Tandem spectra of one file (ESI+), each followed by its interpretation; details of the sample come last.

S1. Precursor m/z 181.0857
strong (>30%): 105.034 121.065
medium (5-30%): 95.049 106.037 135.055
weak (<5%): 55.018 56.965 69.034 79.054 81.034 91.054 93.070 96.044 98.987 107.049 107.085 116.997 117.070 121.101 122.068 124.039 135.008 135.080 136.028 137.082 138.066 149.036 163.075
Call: Ion C10H13O3+, likely [M+H]+ of C10H12O3; structure open. Retention 3.7 min.
Peaks:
135.080 C9H11O+
121.065 C8H9O+
105.034 C7H5O+
95.049 C6H7O+
93.070 C7H9+

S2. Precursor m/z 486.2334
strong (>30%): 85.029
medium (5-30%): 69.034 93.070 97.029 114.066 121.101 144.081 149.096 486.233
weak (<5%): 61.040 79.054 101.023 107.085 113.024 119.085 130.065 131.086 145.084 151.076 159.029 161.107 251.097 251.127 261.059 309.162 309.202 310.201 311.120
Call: Ion C23H36NO10+, likely [M+H]+ of C23H35NO10; structure open. Class: Fatty Acyls. Retention 3.5 min.
Peaks:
486.233 C23H36NO10+ precursor
149.096 C10H13O+
144.081 C10H10N+
121.101 C9H13+
97.029 C5H5O2+
93.070 C7H9+
85.029 C4H5O2+
69.034 C4H5O+

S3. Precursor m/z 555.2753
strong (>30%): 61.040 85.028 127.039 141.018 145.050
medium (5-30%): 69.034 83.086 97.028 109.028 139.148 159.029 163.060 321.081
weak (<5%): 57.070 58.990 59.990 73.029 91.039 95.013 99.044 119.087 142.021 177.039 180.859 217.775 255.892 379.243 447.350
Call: Small ions: 145.050 C6H9O4+, 139.148 C10H19+, 127.039 C6H7O3+, 109.028 C6H5O2+, 97.028 C5H5O2+, 85.028 C4H5O2+, 83.086 C6H11+, 69.034 C4H5O+. Retention 3.7 min.

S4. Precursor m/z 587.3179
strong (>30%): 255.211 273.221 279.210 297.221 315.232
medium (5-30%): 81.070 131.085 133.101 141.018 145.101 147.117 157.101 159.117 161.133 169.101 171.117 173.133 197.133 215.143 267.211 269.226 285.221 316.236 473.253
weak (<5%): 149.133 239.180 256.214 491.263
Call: Small ions: 173.133 C13H17+, 171.117 C13H15+, 169.101 C13H13+, 161.133 C12H17+, 159.117 C12H15+, 157.101 C12H13+, 147.117 C11H15+, 145.101 C11H13+, 141.018 C6H5O4+, 133.101 C10H13+, 131.085 C10H11+, 81.070 C6H9+. Candidate ion formulas, none certain: C33H47O9+ 0.16. Retention 3.5 min.

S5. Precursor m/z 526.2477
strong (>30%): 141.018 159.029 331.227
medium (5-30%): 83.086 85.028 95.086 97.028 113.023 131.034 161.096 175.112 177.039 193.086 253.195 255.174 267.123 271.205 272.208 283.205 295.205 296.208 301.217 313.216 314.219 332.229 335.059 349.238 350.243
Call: Ion C22H40NO13+, likely [M+NH4]+ of C22H36O13; structure open. This scan alone may not settle the call. Retention 3.6 min.
Peaks:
349.238 C21H33O4+
331.227 C21H31O3+
313.216 C21H29O2+
301.217 C20H29O2+
295.205 C21H27O+
283.205 C20H27O+
271.205 C19H27O+
267.123 C14H19O5+
255.174 C18H23O+
253.195 C19H25+
193.086 C11H13O3+
177.039 C6H9O6+
175.112 C12H15O+
161.096 C11H13O+
159.029 C6H7O5+
141.018 C6H5O4+
131.034 C5H7O4+
113.023 C5H5O3+
97.028 C5H5O2+
95.086 C7H11+
85.028 C4H5O2+
83.086 C6H11+

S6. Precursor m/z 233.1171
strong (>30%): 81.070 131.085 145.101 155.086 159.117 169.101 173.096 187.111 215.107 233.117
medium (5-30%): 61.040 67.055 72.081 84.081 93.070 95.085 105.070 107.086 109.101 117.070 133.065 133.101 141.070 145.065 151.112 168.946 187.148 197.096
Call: Neutral losses: H2O to 215.107, CH2O2 to 187.111, C2H4O2 to 173.096, CH2O2 + H2O to 169.101. Small ions: 169.101 C13H13+, 159.117 C12H15+, 155.086 C12H11+, 151.112 C10H15O+, 145.101 C11H13+, 141.070 C11H9+, 133.101 C10H13+, 131.085 C10H11+, 117.070 C9H9+, 109.101 C8H13+, 107.086 C8H11+, 105.070 C8H9+, 95.085 C7H11+, 93.070 C7H9+, 84.081 C5H10N+, 81.070 C6H9+, 72.081 C4H10N+, 67.055 C5H7+. Commonly read as 84.081 (lysine or pipecolate immonium), though other structures fit. Retention 3.5 min.

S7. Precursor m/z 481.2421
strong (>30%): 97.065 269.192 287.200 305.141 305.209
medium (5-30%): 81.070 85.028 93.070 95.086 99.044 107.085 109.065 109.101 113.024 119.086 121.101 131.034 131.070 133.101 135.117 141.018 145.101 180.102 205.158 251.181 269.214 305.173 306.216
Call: Ion C25H37O9+, likely [M+H]+ of C25H36O9; structure open. Retention 3.7 min.
Peaks:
305.173 C18H25O4+
287.200 C19H27O2+
205.158 C14H21O+
145.101 C11H13+
141.018 C6H5O4+
135.117 C10H15+
133.101 C10H13+
131.070 C6H11O3+
131.034 C5H7O4+
121.101 C9H13+
119.086 C9H11+
113.024 C5H5O3+
109.101 C8H13+
109.065 C7H9O+
107.085 C8H11+
99.044 C5H7O2+
97.065 C6H9O+
95.086 C7H11+
93.070 C7H9+
85.028 C4H5O2+
81.070 C6H9+

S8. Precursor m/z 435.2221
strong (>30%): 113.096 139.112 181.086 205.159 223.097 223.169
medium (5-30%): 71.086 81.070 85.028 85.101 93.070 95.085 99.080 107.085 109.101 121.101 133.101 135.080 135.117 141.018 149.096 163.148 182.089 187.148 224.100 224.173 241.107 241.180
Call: Tentative composition C20H35O10+. Retention 3.8 min.
Peaks:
241.180 C14H25O3+
241.107 C12H17O5+
223.169 C14H23O2+
223.097 C12H15O4+
205.159 C14H21O+
187.148 C14H19+
181.086 C10H13O3+
163.148 C12H19+
149.096 C10H13O+
141.018 C6H5O4+
139.112 C9H15O+
135.117 C10H15+
135.080 C9H11O+
133.101 C10H13+
121.101 C9H13+
113.096 C7H13O+
109.101 C8H13+
107.085 C8H11+
99.080 C6H11O+
95.085 C7H11+
93.070 C7H9+
85.101 C6H13+
85.028 C4H5O2+
81.070 C6H9+
71.086 C5H11+

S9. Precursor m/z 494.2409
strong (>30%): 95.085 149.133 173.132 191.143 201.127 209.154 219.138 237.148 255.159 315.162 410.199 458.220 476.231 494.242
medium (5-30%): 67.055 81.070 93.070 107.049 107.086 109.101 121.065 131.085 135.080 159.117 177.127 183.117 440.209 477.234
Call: Neutral losses: H2O to 476.231, 2 H2O to 458.220, 3 H2O to 440.209. Small ions: 173.132 C13H17+, 159.117 C12H15+, 149.133 C11H17+, 131.085 C10H11+, 121.065 C8H9O+, 109.101 C8H13+, 107.086 C8H11+, 107.049 C7H7O+, 95.085 C7H11+, 93.070 C7H9+, 81.070 C6H9+, 67.055 C5H7+. Candidate ion formulas, none certain: C22H40NO9S+ 0.49. Retention 3.7 min.

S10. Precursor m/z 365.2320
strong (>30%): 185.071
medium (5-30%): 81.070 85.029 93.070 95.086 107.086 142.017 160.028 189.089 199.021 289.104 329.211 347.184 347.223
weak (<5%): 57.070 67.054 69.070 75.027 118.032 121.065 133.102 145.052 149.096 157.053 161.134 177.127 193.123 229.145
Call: Tentative composition C21H33O5+. Some main peaks are unassigned, so the spectrum may be mixed. Retention 3.8 min.

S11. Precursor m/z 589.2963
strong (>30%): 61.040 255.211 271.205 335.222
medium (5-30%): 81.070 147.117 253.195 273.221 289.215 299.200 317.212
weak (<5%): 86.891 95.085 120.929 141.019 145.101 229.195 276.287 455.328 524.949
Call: Small ions: 147.117 C11H15+, 81.070 C6H9+. Candidate ion formulas, none certain: C27H45N2O12+ 0.20. Retention 3.7 min.

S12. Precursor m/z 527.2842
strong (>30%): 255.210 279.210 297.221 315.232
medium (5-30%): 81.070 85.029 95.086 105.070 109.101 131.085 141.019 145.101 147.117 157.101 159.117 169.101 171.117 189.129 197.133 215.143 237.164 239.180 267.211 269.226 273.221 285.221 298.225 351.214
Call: Ion C27H43O10+, likely [M+H]+ of C27H42O10; structure open. Class: Steroids and steroid derivatives. Retention 3.5 min.
Peaks:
315.232 C21H31O2+
297.221 C21H29O+
285.221 C20H29O+
279.210 C21H27+
273.221 C19H29O+
269.226 C20H29+
267.211 C20H27+
255.210 C19H27+
239.180 C18H23+
237.164 C18H21+
215.143 C15H19O+
197.133 C15H17+
171.117 C13H15+
169.101 C13H13+
159.117 C12H15+
157.101 C12H13+
147.117 C11H15+
145.101 C11H13+
141.019 C6H5O4+
131.085 C10H11+
109.101 C8H13+
105.070 C8H9+
95.086 C7H11+
85.029 C4H5O2+
81.070 C6H9+

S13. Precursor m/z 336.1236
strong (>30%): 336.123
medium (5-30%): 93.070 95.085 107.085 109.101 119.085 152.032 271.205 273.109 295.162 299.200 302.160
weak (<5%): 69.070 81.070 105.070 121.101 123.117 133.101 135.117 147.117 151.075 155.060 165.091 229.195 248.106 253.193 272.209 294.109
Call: Ion C15H23NNaO4S+, likely [M+Na]+ of C15H23NO4S; structure open. This ion alone may not settle the call. Retention 3.6 min.
Peaks:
336.123 C15H23NNaO4S+ precursor
273.109 C14H18NaO4+
165.091 C10H13O2+
152.032 C5H7NNaO3+
151.075 C9H11O2+
147.117 C11H15+
135.117 C10H15+
133.101 C10H13+
123.117 C9H15+
121.101 C9H13+
119.085 C9H11+
109.101 C8H13+
107.085 C8H11+
105.070 C8H9+
95.085 C7H11+
93.070 C7H9+
81.070 C6H9+
69.070 C5H9+

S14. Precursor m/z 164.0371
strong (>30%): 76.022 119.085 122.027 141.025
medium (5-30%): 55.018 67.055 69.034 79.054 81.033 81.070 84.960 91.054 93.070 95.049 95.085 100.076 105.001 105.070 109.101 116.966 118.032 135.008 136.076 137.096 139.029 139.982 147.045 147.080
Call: Ion C5H10NO3S+, likely [M+H]+ of C5H9NO3S; structure open. Some main peaks are unassigned, so the spectrum may be mixed. Retention 3.6 min.

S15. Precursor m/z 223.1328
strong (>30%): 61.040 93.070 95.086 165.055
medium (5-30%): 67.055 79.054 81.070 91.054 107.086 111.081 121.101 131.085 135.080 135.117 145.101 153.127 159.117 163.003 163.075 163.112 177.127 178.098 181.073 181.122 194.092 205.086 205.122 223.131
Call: Ion C13H19O3+, likely [M+H]+ of C13H18O3; structure open. Retention 3.6 min.
Peaks:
223.131 C13H19O3+ precursor
205.122 C13H17O2+
181.122 C11H17O2+
178.098 C11H14O2+•
177.127 C12H17O+
165.055 C9H9O3+
163.112 C11H15O+
163.075 C10H11O2+
159.117 C12H15+
153.127 C10H17O+
145.101 C11H13+
135.117 C10H15+
135.080 C9H11O+
131.085 C10H11+
121.101 C9H13+
111.081 C7H11O+
107.086 C8H11+
95.086 C7H11+
93.070 C7H9+
91.054 C7H7+
81.070 C6H9+
79.054 C6H7+
67.055 C5H7+
Structure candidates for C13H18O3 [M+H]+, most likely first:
2-Hydroxyibuprofen, CC(C(=O)O)c1ccc(CC(C)(C)O)cc1, p=0.29
other, p=0.71

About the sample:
Organism: Homo sapiens
Mass spectrometer: Q Exactive
Preparation in this study: Urine analyzed by C18 reversed-phase UHPLC on a Q Exactive mass spectrometer in positive ionization mode.
Clinical group: type 1 diabetes
Method: C18 RP-UHPLC positive mode, Q Exactive
Material: urine
Dataset: SEED Grants - - Urine
